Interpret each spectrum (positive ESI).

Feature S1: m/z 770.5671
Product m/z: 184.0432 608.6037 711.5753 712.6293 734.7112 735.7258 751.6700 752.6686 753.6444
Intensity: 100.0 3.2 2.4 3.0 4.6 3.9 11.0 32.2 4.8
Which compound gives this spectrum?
Best ion formula, uncertain: C43H81NO8P+. Likely class: Glycerophospholipids. (p = 0.73). Eluted at 19.0 min.

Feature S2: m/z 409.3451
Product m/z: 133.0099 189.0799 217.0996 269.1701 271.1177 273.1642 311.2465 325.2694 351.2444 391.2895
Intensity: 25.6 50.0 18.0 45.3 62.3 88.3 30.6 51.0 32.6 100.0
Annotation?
No annotation. Eluted at 19.0 min.

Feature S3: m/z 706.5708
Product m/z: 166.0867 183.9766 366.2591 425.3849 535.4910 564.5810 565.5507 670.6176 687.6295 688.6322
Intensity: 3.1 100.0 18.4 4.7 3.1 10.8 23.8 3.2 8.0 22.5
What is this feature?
Best ion formula, uncertain: C39H81NO7P+. A better scan would help confirm this. (p = 0.79). Eluted at 19.8 min.
Assigned peaks: m/z 565.5507 C37H73O3+

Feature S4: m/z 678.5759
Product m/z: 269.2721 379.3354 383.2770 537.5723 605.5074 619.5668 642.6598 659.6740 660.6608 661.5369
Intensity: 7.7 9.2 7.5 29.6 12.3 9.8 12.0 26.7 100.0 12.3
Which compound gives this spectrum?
Likely inorganic or metal-containing ion. (p = 0.65). Eluted at 20.8 min.

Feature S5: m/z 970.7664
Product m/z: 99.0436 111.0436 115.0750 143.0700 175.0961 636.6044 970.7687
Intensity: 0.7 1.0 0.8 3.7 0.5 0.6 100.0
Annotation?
By mass alone: 143.0700 C7H11O3+, 115.0750 C6H11O2+. Eluted at 21.0 min.

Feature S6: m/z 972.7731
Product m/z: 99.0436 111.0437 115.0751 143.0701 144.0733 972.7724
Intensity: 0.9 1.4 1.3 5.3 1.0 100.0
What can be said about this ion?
By mass alone: 143.0701 C7H11O3+, 115.0751 C6H11O2+, 111.0437 C6H7O2+. Eluted at 21.0 min.

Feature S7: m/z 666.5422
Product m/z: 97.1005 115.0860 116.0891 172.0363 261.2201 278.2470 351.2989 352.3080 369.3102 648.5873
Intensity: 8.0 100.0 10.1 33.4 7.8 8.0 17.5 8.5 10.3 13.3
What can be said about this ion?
By mass alone: 115.0860 C5H11N2O+, 97.1005 C7H13+. Eluted at 21.1 min.

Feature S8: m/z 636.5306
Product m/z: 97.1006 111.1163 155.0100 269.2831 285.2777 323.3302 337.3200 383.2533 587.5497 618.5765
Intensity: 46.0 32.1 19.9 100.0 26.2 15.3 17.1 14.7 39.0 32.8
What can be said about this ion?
Probably PE O-30:0, C35H74NO6P, as [M+H]+. (p = 0.89). Eluted at 21.4 min.
Assigned peaks: m/z 97.1006 C7H13+ | m/z 111.1163 C8H15+ | m/z 155.0100 C3H8O5P+ | m/z 269.2831 C18H37O+ | m/z 285.2777 C18H37O2+ | m/z 323.3302 C22H43O+ | m/z 383.2533 C18H40O6P+

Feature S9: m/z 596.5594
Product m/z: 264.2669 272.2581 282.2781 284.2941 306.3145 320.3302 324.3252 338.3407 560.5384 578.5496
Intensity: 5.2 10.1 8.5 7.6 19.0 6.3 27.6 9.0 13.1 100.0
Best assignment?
Probably Cer 37:1;O3, C37H73NO4, as [M+H]+. (p = 0.90). Eluted at 22.1 min.
Assigned peaks: m/z 264.2669 C18H34N+ | m/z 272.2581 C16H34NO2+ | m/z 282.2781 C18H36NO+ | m/z 284.2941 C18H38NO+ | m/z 306.3145 C21H40N+ | m/z 320.3302 C22H42N+ | m/z 324.3252 C21H42NO+ | m/z 338.3407 C22H44NO+ | m/z 560.5384 C37H70NO2+ (2 H2O lost) | m/z 578.5496 C37H72NO3+ (H2O lost)

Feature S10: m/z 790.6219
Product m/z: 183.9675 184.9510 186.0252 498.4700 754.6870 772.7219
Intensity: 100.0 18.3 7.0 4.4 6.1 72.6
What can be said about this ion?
Best ion formula, uncertain: C44H87NO8P+. The selected precursor is its M+2 isotope peak. Eluted at 22.5 min.

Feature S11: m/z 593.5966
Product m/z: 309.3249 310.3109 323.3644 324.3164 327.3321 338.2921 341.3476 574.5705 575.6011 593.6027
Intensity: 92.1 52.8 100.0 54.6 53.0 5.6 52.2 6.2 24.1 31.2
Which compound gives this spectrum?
Ion C38H77N2O2+, likely [M+H]+ of C38H76N2O2; structure open. Eluted at 23.7 min.

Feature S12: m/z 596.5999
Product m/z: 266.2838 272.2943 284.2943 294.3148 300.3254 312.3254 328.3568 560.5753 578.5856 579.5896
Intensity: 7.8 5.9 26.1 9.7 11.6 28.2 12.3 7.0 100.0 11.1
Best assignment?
Probably Cer 38:0;O2, C38H77NO3, as [M+H]+. (p = 0.75). Eluted at 24.2 min.
Assigned peaks: m/z 266.2838 C18H36N+ | m/z 272.2943 C17H38NO+ | m/z 284.2943 C18H38NO+ | m/z 294.3148 C20H40N+ | m/z 300.3254 C19H42NO+ | m/z 312.3254 C20H42NO+ | m/z 328.3568 C21H46NO+ | m/z 560.5753 C38H74NO+ (2 H2O lost) | m/z 578.5856 C38H76NO2+ (H2O lost)

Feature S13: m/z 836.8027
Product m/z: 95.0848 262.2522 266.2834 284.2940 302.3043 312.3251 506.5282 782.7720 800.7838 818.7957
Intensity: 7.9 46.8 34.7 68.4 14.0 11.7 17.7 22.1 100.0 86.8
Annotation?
Probably Cer 53:1;O4, C53H105NO5, as [M+H]+. (p = 0.86). Eluted at 25.0 min.
Assigned peaks: m/z 95.0848 C7H11+ | m/z 262.2522 C18H32N+ | m/z 266.2834 C18H36N+ | m/z 284.2940 C18H38NO+ | m/z 302.3043 C18H40NO2+ | m/z 312.3251 C20H42NO+ | m/z 506.5282 C34H68NO+ | m/z 782.7720 C53H100NO2+ (3 H2O lost) | m/z 800.7838 C53H102NO3+ (2 H2O lost) | m/z 818.7957 C53H104NO4+ (H2O lost)

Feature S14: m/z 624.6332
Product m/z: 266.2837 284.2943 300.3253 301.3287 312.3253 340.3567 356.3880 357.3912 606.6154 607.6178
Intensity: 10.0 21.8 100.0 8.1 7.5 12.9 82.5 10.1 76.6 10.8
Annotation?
Unassigned. Eluted at 25.1 min.

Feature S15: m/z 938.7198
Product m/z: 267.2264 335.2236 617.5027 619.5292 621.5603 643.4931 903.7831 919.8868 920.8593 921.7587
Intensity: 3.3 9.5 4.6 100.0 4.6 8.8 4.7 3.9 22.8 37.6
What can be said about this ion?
Ion C61H96NO6+, likely [M+NH4]+ of C61H92O6; structure open. Likely class: Glycerolipids. A better scan would help confirm this. (p = 0.93). Eluted at 25.4 min.
Assigned peaks: m/z 619.5292 C39H71O5+ | m/z 621.5603 C43H73O2+ | m/z 643.4931 C40H67O6+

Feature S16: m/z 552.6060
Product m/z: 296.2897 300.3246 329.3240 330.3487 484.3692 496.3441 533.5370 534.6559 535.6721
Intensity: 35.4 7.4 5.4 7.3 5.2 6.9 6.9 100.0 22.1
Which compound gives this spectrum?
Likely inorganic or metal-containing ion. (p = 0.80). Eluted at 25.5 min.

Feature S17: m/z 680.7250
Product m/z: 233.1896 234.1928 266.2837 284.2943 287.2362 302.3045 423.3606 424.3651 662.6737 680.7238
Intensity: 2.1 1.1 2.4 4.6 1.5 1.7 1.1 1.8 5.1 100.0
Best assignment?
No confident match or formula. Eluted at 26.0 min.

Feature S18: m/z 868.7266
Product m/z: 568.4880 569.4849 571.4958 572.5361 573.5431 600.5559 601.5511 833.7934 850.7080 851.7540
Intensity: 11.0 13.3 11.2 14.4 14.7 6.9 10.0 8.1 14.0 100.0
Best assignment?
The ion is C55H96NO6+. The selected precursor is its M+2 isotope peak. Eluted at 26.2 min.

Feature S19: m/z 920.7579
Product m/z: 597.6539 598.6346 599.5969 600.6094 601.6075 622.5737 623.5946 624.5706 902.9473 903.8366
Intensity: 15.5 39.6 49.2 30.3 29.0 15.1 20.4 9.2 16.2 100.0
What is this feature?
Best ion formula, uncertain: C59H100NO6+. The selected precursor is its M+2 isotope peak. Eluted at 26.5 min.

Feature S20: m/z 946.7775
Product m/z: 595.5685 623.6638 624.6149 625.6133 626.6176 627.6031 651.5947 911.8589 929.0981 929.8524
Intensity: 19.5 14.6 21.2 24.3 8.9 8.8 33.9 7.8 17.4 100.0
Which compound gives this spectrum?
Best ion formula, uncertain: C61H102NO6+. The selected precursor is its M+2 isotope peak. Eluted at 26.9 min.

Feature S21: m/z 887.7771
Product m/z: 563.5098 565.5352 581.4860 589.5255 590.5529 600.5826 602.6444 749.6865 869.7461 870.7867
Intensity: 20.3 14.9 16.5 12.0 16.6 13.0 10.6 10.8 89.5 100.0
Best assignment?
Best ion formula, uncertain: C55H103N2O6+. This ion alone may not settle the call. (p = 0.71). Eluted at 27.5 min.
Assigned peaks: m/z 565.5352 C40H69O+ | m/z 581.4860 C34H65N2O5+ | m/z 600.5826 C41H76O2+• | m/z 869.7461 C55H99NO6+•

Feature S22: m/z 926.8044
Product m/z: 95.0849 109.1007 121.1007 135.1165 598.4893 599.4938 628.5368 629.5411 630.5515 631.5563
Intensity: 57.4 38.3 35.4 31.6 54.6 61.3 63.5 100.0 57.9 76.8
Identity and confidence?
The ion is C59H106NO6+. The selected precursor is its M+2 isotope peak. Eluted at 27.7 min.

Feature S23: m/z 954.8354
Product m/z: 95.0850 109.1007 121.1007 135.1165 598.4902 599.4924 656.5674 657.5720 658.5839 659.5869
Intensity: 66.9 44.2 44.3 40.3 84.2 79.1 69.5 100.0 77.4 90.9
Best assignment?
Best ion formula, uncertain: C61H110NO6+. The selected precursor is its M+2 isotope peak. Eluted at 28.1 min.

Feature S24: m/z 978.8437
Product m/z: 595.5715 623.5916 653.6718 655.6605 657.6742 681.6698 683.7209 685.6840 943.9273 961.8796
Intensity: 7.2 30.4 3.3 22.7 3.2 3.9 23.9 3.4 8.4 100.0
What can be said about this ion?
The ion is C63H112NO6+. A better scan would help confirm this. Some main peaks are unassigned, so the spectrum may be mixed. Eluted at 28.2 min.

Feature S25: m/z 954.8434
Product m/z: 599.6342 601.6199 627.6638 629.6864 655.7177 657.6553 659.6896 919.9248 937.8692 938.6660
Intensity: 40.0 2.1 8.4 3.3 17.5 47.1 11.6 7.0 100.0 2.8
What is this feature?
Best ion formula, uncertain: C61H112NO6+. Eluted at 28.5 min.

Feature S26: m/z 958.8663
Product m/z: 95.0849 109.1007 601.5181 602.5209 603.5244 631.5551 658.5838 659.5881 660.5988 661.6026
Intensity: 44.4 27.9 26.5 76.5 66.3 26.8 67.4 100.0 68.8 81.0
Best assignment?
Best ion formula, uncertain: C61H114NO6+. The selected precursor is its M+2 isotope peak. Eluted at 29.0 min.

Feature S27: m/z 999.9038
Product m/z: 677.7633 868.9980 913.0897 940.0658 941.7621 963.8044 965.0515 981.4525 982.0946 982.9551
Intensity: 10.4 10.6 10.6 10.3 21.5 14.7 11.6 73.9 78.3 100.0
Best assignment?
Best ion formula, uncertain: C63H119N2O6+. This ion alone may not settle the call. Eluted at 29.7 min.

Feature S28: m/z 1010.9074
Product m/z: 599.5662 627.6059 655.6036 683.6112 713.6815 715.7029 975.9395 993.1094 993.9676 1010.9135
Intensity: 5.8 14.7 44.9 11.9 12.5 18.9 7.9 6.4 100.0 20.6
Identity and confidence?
Best ion formula, uncertain: C65H120NO6+. Eluted at 29.8 min.

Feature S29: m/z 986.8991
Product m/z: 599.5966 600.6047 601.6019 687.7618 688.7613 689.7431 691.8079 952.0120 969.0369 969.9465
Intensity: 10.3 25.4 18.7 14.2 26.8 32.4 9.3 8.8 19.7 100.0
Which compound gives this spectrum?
Best ion formula, uncertain: C63H118NO6+. The selected precursor is its M+2 isotope peak. Eluted at 29.9 min.

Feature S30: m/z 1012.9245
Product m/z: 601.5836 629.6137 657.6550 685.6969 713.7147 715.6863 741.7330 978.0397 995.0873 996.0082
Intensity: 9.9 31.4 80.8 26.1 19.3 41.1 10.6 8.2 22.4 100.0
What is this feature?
Best ion formula, uncertain: C65H122NO6+. Eluted at 30.4 min.

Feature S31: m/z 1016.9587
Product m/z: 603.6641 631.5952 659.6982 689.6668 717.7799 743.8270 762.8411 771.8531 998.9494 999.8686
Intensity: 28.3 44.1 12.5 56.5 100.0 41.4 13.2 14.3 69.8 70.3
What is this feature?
Best ion formula, uncertain: C65H126NO6+. A better scan would help confirm this. (p = 0.71). Eluted at 32.4 min.
Assigned peaks: m/z 717.7799 C50H101O+ | m/z 762.8411 C52H108NO+ | m/z 998.9494 C65H124NO5+ (H2O lost)

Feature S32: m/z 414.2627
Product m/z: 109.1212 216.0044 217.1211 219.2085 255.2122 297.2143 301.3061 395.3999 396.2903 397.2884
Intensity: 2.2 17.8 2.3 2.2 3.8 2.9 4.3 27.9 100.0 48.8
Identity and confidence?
The ion is C25H36NO4+. A better scan would help confirm this. Some main peaks are unassigned, so the spectrum may be mixed. Eluted at 33.9 min.

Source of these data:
Source given for the study: soil microbial community
Acquired on: LTQ Orbitrap Velos Pro
Study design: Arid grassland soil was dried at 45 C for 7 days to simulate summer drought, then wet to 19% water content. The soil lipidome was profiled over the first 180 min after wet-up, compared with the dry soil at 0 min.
Time: 30 min after wet-up
Material: arid grassland soil
Treatment: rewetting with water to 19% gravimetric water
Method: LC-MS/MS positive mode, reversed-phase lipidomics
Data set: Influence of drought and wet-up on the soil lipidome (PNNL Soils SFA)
Keywords: soil lipidomics, drought, wet-up
Accession: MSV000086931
